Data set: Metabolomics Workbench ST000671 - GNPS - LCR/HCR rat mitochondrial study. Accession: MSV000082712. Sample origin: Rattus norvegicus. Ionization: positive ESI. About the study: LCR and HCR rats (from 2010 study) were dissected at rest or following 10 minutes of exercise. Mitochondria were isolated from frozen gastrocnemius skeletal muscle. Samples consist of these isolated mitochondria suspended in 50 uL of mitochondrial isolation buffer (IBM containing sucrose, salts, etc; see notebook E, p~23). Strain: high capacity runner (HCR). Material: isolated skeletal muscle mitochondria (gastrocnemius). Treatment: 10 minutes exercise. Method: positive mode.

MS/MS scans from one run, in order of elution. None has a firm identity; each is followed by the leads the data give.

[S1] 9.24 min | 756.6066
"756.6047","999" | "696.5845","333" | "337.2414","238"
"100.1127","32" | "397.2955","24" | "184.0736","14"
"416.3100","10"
Mass differences fit C2H4O2 to 696.5845. By mass alone: 100.1127 C6H14N+.

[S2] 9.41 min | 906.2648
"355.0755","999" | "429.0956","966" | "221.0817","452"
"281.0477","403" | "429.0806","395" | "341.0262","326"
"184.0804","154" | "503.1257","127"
Likely siloxane background ion. This scan alone may not settle the call.

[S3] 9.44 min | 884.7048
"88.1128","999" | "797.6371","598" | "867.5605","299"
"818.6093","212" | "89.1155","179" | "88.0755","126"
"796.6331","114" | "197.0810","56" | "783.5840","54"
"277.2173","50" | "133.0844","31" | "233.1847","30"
By mass alone: 88.1128 C5H14N+, 88.0755 C4H10NO+.

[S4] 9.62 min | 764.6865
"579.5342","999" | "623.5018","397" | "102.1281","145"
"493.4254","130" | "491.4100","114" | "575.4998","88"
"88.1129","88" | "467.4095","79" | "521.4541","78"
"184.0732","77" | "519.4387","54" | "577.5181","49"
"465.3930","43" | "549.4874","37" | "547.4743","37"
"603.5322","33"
By mass alone: 102.1281 C6H16N+, 88.1129 C5H14N+.

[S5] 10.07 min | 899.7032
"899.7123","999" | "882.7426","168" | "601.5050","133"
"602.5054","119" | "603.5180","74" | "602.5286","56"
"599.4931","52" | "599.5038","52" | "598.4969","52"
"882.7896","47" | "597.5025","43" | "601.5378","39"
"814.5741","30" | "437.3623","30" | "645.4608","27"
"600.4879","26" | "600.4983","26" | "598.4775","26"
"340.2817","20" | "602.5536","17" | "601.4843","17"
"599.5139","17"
The ion is C57H96NaO6+. This ion alone may not settle the call.

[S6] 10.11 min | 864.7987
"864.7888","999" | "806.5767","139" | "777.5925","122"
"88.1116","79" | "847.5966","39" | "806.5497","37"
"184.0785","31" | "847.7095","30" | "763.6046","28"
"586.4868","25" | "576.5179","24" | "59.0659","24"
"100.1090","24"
Tentative composition C54H106NO6+.

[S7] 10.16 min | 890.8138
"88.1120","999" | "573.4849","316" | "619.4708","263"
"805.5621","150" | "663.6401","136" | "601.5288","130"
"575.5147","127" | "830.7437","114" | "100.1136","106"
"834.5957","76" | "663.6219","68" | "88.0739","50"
Tentative composition C56H108NO6+.

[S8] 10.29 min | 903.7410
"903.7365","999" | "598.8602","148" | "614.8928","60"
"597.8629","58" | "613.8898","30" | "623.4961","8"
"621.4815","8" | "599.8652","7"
Tentative composition C57H100NaO6+.

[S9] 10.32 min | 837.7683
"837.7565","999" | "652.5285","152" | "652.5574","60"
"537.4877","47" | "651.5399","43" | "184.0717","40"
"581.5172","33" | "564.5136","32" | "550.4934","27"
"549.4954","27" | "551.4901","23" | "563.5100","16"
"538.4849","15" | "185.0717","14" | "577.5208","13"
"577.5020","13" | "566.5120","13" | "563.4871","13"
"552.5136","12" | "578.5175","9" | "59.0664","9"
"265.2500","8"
Tentative composition C51H101N2O6+. This ion alone may not settle the call.

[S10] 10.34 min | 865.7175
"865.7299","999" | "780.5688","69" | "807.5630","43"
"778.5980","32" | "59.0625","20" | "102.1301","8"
Tentative composition C54H98NaO6+. This ion alone may not settle the call.

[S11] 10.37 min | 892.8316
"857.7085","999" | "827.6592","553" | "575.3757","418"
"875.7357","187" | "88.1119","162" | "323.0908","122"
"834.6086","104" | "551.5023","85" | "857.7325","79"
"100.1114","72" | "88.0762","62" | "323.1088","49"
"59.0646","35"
The ion is C56H110NO6+. This scan alone may not settle the call.

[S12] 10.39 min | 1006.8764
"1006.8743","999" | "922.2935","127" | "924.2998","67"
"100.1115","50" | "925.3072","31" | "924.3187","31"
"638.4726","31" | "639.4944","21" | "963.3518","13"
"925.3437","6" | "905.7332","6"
Tentative composition C65H116NO6+.

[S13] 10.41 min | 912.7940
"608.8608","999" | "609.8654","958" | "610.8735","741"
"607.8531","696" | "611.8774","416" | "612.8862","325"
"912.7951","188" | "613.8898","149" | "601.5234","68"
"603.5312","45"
Tentative composition C58H104NO6+. What was isolated is the M+2 isotope of that ion.

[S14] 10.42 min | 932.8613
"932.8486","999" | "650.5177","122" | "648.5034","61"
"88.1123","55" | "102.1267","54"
Tentative composition C59H114NO6+.

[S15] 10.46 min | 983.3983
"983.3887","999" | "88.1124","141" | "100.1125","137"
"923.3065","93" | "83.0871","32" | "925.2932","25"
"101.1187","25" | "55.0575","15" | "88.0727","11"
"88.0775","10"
By mass alone: 100.1125 C6H14N+, 88.1124 C5H14N+.

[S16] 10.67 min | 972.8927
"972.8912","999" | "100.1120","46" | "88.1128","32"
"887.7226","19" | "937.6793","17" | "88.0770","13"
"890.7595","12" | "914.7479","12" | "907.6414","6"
Tentative composition C62H118NO6+.

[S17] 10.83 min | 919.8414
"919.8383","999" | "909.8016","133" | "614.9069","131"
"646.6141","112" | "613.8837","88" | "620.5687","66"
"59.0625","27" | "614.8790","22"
The ion is C57H111N2O6+. This ion alone may not settle the call.

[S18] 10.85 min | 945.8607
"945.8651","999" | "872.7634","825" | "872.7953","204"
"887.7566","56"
Tentative composition C59H113N2O6+. This ion alone may not settle the call.

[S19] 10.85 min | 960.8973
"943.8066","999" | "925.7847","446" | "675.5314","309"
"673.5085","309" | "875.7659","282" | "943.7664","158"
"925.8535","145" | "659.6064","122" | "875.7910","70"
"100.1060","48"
Tentative composition C61H118NO6+.

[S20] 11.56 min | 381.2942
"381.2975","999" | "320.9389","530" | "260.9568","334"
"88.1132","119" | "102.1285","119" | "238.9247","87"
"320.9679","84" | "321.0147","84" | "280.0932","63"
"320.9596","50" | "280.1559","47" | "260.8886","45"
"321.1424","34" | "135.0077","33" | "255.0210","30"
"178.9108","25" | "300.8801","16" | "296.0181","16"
By mass alone: 102.1285 C6H16N+, 88.1132 C5H14N+.

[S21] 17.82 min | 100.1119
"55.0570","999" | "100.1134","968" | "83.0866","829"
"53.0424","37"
Tentative composition C6H14N+. This scan alone may not settle the call.

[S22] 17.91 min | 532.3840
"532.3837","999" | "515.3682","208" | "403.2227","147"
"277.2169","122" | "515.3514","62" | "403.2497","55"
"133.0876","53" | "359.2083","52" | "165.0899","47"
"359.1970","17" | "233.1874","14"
Tentative composition C28H54NO8+. The call may need more than this one scan.
